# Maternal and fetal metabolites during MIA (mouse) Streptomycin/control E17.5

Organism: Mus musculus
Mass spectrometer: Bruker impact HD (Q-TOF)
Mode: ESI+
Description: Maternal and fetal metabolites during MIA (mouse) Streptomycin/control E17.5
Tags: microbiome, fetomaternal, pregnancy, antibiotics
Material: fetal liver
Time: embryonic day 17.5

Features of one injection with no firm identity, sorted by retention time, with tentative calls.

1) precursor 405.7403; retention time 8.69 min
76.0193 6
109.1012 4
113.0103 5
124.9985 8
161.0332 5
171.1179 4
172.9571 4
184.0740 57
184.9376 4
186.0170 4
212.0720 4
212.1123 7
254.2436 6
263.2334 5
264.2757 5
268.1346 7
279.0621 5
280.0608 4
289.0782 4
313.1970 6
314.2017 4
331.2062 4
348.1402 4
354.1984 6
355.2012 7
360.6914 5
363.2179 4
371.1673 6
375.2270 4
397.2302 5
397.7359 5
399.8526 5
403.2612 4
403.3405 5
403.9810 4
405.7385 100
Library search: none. Formula: undetermined. Low-mass fragments fit 109.1012 C8H13+.

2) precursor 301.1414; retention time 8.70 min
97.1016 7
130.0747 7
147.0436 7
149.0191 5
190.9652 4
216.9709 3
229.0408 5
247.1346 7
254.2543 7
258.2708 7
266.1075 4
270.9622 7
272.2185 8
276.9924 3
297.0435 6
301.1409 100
The ion is C16H22NaO4+. Another ion of the same compound would help confirm this.

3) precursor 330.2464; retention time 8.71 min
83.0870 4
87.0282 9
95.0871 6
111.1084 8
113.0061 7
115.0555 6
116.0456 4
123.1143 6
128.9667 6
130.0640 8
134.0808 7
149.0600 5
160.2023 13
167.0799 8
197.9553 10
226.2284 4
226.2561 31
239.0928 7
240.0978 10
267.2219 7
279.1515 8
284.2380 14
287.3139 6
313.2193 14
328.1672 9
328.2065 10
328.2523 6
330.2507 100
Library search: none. Formula: undetermined. Neutral losses: NH3 to 313.2193.
